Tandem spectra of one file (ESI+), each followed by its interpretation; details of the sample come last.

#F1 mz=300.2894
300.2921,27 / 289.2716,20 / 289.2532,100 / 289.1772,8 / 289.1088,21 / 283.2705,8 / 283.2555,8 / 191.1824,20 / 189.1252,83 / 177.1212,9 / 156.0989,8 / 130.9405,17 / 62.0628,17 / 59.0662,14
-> Ion formula probably C18H38NO2+. Some main peaks are unassigned, so the spectrum may be mixed. It comes off at 2.4 min.

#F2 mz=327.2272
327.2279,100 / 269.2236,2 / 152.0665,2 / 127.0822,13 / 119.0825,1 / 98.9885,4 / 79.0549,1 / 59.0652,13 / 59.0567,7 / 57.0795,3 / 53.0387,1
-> By mass alone: 79.0549 C6H7+, 53.0387 C4H5+. It comes off at 2.5 min.

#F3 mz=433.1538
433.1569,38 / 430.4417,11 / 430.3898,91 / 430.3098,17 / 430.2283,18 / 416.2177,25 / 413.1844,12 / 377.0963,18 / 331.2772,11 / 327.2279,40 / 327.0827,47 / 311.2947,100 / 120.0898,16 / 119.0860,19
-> By mass alone: 119.0860 C9H11+. It comes off at 2.5 min.

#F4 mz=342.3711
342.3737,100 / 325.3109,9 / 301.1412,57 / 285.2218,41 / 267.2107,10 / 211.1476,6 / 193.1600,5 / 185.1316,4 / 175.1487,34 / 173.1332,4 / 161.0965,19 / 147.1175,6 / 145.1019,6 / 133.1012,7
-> By mass alone: 133.1012 C10H13+. It comes off at 2.8 min.

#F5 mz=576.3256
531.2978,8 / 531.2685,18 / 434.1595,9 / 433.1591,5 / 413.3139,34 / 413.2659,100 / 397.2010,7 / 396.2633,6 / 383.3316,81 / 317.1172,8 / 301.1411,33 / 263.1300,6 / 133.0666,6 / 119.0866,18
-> Tentative formulas, best first: C26H52NNaO9P+ 0.23. Neutral losses: C2H7N to 531.2685. By mass alone: 119.0866 C9H11+. It comes off at 2.8 min.

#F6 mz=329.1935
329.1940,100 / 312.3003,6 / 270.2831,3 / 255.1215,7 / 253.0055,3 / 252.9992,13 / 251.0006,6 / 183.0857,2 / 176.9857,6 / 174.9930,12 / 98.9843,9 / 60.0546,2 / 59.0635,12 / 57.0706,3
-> By mass alone: 57.0706 C4H9+. It comes off at 2.9 min.

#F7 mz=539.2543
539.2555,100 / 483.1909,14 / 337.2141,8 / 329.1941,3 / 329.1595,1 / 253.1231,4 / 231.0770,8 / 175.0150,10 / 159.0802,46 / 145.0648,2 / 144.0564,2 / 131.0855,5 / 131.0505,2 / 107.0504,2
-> Neutral losses: C4H8 to 483.1909. By mass alone: 131.0855 C10H11+. It comes off at 2.9 min.

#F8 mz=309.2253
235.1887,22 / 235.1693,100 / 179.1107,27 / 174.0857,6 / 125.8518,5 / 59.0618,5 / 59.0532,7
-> Tentative formulas, best first: C15H33O6+ 0.11. It comes off at 3.0 min.

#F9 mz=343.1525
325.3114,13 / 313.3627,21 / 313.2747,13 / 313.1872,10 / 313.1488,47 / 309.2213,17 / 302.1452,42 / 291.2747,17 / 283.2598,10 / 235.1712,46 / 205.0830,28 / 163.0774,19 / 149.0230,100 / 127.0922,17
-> Ion formula probably C20H23O5+. Some main peaks are unassigned, so the spectrum may be mixed. It comes off at 3.0 min.

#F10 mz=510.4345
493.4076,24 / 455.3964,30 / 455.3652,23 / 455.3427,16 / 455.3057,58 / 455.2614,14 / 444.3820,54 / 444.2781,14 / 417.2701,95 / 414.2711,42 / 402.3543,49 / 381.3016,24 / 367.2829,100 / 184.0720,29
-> Ion formula probably C27H60NO7+. This scan alone may not settle the call. Some main peaks are unassigned, so the spectrum may be mixed. It comes off at 3.1 min.

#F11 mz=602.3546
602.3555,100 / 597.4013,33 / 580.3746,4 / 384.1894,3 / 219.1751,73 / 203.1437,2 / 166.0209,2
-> [M+Na]+ of C34H49N3O5, probably Cn1c(=O)n(Cc2cc(C(C)(C)C)c(O)c(C(C)(C)C)c2)c(=O)n(Cc2cc(C(C)(C)C)c(O)c(C(C)(C)C)c2)c1=O. Estimated probability 0.77. It comes off at 3.1 min.
Fragment ions: 602.3555: C34H49N3NaO5+ (precursor) | 219.1751: C15H23O+
Possible structures for C34H49N3O5 [M+Na]+ (probability): Cn1c(=O)n(Cc2cc(C(C)(C)C)c(O)c(C(C)(C)C)c2)c(=O)n(Cc2cc(C(C)(C)C)c(O)c(C(C)(C)C)c2)c1=O (0.77) | none of these (0.23)

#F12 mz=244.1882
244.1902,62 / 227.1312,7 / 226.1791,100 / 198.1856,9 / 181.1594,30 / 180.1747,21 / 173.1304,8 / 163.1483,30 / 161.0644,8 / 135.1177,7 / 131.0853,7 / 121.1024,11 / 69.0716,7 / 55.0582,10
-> Neutral losses: H2O to 226.1791. It comes off at 3.3 min.

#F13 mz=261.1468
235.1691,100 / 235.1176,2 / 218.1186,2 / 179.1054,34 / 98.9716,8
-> Ion formula probably C16H21O3+. This scan alone may not settle the call. Some main peaks are unassigned, so the spectrum may be mixed. It comes off at 3.3 min.

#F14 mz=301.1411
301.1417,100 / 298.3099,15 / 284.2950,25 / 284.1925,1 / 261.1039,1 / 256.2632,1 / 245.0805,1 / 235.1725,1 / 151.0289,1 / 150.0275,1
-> Ion formula C16H22NaO4+; adduct and structure open. Another ion of the same compound would help confirm this. It comes off at 3.3 min.

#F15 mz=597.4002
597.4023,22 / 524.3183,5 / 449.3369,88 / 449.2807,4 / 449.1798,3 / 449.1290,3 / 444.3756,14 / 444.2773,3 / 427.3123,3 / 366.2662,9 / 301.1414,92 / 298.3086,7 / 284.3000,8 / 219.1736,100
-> Tentative formulas, best first: C34H53N4O5+ 0.12. It comes off at 3.3 min.

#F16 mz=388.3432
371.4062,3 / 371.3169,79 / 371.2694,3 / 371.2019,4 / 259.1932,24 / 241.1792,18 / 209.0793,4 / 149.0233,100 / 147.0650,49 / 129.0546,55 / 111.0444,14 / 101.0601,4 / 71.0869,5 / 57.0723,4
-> Ion formula C22H46NO4+; adduct and structure open. Estimated probability 1.00. It comes off at 3.4 min.
Fragment ions: 371.3169: C22H43O4+ loss of NH3 | 147.0650: C6H11O4+ | 129.0546: C6H9O3+ | 111.0444: C6H7O2+ | 101.0601: C5H9O2+ | 71.0869: C5H11+

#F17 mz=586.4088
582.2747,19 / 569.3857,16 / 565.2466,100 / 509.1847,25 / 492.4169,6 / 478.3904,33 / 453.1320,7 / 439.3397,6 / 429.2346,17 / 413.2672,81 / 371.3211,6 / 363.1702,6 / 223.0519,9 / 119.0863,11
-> Neutral losses: NH3 to 569.3857. By mass alone: 119.0863 C9H11+. It comes off at 3.4 min.

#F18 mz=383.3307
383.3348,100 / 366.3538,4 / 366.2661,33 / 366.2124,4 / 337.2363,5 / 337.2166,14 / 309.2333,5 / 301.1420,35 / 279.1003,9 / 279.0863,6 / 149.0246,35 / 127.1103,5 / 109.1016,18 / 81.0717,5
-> Ion formula probably C27H43O+. This spectrum alone may not be enough to confirm it. It comes off at 3.5 min.

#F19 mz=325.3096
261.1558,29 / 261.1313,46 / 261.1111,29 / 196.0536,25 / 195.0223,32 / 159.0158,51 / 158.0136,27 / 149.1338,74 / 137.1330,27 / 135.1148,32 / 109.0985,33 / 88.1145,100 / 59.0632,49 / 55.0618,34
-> By mass alone: 137.1330 C10H17+. It comes off at 3.6 min.

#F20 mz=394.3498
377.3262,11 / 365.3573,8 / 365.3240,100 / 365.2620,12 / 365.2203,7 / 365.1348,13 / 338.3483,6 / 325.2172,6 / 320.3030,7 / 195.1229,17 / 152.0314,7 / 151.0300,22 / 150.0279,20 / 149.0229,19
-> Ion formula probably C21H48NO5+. This spectrum alone may not be enough to confirm it. It comes off at 3.6 min.

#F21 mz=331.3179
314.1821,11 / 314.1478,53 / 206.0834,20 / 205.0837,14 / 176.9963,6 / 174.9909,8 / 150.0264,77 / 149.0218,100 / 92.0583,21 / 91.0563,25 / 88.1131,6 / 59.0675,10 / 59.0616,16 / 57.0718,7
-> By mass alone: 88.1131 C5H14N+, 59.0616 C2H7N2+. It comes off at 3.8 min.

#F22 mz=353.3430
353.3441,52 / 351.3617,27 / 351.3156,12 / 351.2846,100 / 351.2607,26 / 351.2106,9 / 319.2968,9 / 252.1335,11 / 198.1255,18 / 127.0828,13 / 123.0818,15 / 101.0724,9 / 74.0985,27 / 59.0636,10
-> By mass alone: 123.0818 C8H11O+, 101.0724 C4H9N2O+. It comes off at 3.9 min.

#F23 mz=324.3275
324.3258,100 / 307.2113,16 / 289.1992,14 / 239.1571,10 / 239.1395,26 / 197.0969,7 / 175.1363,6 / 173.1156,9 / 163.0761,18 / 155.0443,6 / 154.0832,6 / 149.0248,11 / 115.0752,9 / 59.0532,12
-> No annotation. It comes off at 4.0 min.

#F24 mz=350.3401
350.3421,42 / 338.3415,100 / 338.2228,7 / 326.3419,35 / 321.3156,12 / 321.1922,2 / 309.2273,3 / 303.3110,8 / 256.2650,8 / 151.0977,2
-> Ion formula probably C23H44NO+. Estimated probability 0.64. It comes off at 4.0 min.
Fragment ions: 350.3421: C23H44NO+ (precursor) | 321.3156: C22H41O+ loss of CH3N | 256.2650: C16H34NO+ loss of C7H10

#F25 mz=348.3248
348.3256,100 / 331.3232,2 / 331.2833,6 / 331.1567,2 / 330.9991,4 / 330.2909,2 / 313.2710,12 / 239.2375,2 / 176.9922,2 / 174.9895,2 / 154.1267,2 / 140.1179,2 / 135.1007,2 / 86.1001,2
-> Ion formula probably C21H43NNaO+. Another ion of the same compound would help confirm this. It comes off at 4.1 min.

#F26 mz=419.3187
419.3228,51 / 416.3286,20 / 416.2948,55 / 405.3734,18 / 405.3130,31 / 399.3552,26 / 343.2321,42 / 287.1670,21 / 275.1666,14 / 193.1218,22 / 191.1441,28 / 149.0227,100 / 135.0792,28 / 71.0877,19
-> Unknown. It comes off at 4.3 min.

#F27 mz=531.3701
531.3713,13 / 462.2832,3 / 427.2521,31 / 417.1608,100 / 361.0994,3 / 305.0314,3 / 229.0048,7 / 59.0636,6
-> Ion formula probably C31H52N2O3P+. Another ion of the same compound would help confirm this. Some main peaks are unassigned, so the spectrum may be mixed. It comes off at 4.6 min.

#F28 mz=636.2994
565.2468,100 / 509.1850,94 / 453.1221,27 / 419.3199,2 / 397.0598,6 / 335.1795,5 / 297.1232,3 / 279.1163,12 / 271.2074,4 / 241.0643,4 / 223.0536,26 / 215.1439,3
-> Tentative formulas, best first: C30H47NNaO12+ 0.09. It comes off at 4.6 min.

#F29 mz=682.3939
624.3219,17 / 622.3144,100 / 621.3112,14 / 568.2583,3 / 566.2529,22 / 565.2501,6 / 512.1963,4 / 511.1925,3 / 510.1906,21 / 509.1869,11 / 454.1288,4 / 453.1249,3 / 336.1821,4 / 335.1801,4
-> Tentative formulas, best first: C39H56NO9+ 0.08. It comes off at 4.7 min.

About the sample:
Organism or sample type: Mus musculus
This injection: method: QTOF positive mode; sex: male; material: retinal tissue; time: 1 year old
Study: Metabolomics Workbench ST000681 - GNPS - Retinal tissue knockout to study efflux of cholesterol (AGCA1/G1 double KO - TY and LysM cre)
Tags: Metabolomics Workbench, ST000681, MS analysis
